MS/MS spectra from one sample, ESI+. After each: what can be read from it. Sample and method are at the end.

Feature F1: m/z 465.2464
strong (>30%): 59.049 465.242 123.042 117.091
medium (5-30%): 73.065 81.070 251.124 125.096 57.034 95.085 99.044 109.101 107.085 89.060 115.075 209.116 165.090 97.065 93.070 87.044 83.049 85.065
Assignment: Low-mass fragments fit 125.096 C8H13O+, 117.091 C6H13O2+, 115.075 C6H11O2+, 109.101 C8H13+, 107.085 C8H11+, 99.044 C5H7O2+, 97.065 C6H9O+, 95.085 C7H11+, 93.070 C7H9+, 89.060 C4H9O2+, 87.044 C4H7O2+, 85.065 C5H9O+, 83.049 C5H7O+, 81.070 C6H9+, 73.065 C4H9O+, 59.049 C3H7O+, 57.034 C3H5O+. Possible markers: 89.060 (polyethylene glycol unit). RT 294 s.

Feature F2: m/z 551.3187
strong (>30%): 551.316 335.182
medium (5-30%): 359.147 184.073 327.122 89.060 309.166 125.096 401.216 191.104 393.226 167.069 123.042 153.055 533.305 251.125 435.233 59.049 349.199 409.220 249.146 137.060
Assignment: Low-mass fragments fit 153.055 C8H9O3+, 137.060 C8H9O2+, 125.096 C8H13O+, 89.060 C4H9O2+, 59.049 C3H7O+. Possible markers: 89.060 (polyethylene glycol unit). RT 295 s.

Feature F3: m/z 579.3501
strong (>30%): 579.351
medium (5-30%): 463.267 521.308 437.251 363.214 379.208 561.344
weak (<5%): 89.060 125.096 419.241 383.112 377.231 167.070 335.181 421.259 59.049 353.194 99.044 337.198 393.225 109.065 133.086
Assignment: Tentative formulas, best first: C30H52NaO9+, score 0.11. Low-mass fragments fit 133.086 C6H13O3+, 125.096 C8H13O+, 109.065 C7H9O+, 99.044 C5H7O2+, 89.060 C4H9O2+, 59.049 C3H7O+. Possible markers: 133.086 (polyethylene glycol unit), 89.060 (polyethylene glycol unit). RT 297 s.

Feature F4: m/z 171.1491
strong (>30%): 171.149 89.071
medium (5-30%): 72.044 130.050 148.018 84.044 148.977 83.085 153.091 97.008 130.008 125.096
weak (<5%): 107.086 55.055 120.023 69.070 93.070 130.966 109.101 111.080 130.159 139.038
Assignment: C9H19N2O+; most likely C9H18N2O as [M+H]+. No structure assigned. Confidence 0.89. RT 297 s.
Fragment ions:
- 55.055 = C4H7+ (C5H12N2O lost)
- 69.070 = C5H9+ (C4H10N2O lost)
- 72.044 = C3H6NO+ (C6H13N lost)
- 83.085 = C6H11+ (C3H8N2O lost)
- 84.044 = C4H6NO+ (C5H13N lost)
- 89.071 = C3H9N2O+ (C6H10 lost)
- 93.070 = C7H9+ (C2H10N2O lost)
- 107.086 = C8H11+ (CH8N2O lost)
- 109.101 = C8H13+ (CH6N2O lost)
- 111.080 = C7H11O+ (C2H8N2 lost)
- 125.096 = C8H13O+ (CH6N2 lost)
- 171.149 = C9H19N2O+ precursor
Ranked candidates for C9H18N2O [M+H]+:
- 3-Cyclohexyl-1,1-dimethylurea, CN(C)C(=O)NC1CCCCC1: 0.14
- something else: 0.86

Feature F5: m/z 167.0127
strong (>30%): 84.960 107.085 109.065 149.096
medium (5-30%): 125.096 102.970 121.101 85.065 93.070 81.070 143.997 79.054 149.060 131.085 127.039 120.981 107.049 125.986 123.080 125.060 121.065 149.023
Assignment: Likely inorganic or metal-containing ion. This scan alone may not settle the call. Confidence 0.78. RT 301 s.

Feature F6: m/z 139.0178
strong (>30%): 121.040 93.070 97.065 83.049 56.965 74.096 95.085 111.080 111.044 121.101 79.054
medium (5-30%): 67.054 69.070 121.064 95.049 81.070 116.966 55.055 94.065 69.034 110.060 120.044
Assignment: Low-mass fragments fit 55.055 C4H7+. RT 303 s.

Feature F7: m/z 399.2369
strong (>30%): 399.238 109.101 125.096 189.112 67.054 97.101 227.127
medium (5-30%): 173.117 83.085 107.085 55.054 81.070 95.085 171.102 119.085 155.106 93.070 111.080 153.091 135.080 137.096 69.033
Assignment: C21H35O7+; most likely C21H34O7 as [M+H]+. No structure assigned. Confidence 0.72. RT 304 s.
Fragment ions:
- 55.054 = C4H7+
- 67.054 = C5H7+
- 69.033 = C4H5O+
- 81.070 = C6H9+
- 83.085 = C6H11+
- 93.070 = C7H9+
- 95.085 = C7H11+
- 97.101 = C7H13+
- 107.085 = C8H11+
- 109.101 = C8H13+
- 111.080 = C7H11O+
- 119.085 = C9H11+
- 125.096 = C8H13O+
- 135.080 = C9H11O+
- 137.096 = C9H13O+
- 153.091 = C9H13O2+
- 155.106 = C9H15O2+
- 171.102 = C9H15O3+
- 173.117 = C9H17O3+
- 189.112 = C9H17O4+
- 227.127 = C12H19O4+ (C9H16O3 lost)
- 399.238 = C21H35O7+ precursor

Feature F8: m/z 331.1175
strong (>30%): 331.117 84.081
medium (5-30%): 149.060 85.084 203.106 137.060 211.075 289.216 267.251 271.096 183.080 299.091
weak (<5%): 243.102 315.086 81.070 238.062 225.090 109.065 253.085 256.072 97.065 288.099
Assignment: Mass differences fit CH4O to 299.091, C2H4O2 to 271.096. Low-mass fragments fit 137.060 C8H9O2+, 109.065 C7H9O+, 97.065 C6H9O+, 84.081 C5H10N+, 81.070 C6H9+. Possible markers: 84.081 (lysine or pipecolate immonium). RT 305 s.

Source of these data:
Source given for the study: built environment
Acquired on: Q Exactive
Extract: 50% ethanol
Material: linoleum surface swab
Setting: office building
Surface location: floor_addIfOfficeOrLab
Method: C18 positive ESI Q Exactive Plus
Project: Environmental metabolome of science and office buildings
Keywords: built environment
Accession: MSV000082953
